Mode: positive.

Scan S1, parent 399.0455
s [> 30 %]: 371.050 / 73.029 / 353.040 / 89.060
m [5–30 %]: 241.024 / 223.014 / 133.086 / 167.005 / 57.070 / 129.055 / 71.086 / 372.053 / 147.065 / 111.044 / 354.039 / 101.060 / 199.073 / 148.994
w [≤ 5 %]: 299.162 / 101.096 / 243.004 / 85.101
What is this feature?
Mass differences fit CO to 371.050, CH2O2 to 353.040, C6H8O6 to 223.014. Low-mass fragments fit 133.086 C6H13O3+, 129.055 C6H9O3+, 111.044 C6H7O2+, 101.060 C5H9O2+, 89.060 C4H9O2+, 73.029 C3H5O2+, 71.086 C5H11+, 57.070 C4H9+. Candidate ion formulas, none certain: C10H15N4O11S+, score 0.10. Retention 5.7 min.

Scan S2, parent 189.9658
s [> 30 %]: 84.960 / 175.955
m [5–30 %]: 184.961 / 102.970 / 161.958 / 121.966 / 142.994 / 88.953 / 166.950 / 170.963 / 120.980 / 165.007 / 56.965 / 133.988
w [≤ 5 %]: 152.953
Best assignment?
Reads as inorganic or metal-containing ion. (p = 0.80). Retention 5.8 min.

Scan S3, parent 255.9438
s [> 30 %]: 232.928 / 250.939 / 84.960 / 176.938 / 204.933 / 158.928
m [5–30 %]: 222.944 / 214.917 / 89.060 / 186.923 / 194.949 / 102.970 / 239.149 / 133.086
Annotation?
Reads as inorganic or metal-containing ion. (p = 0.80). Retention 5.8 min.

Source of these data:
Mass spectrometer: Q Exactive
Study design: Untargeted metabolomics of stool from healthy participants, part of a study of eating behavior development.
Method: C18 RP-UHPLC, Q Exactive, positive mode
Run type: blank
Project: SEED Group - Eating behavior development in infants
Keywords: Metabolomics
Repository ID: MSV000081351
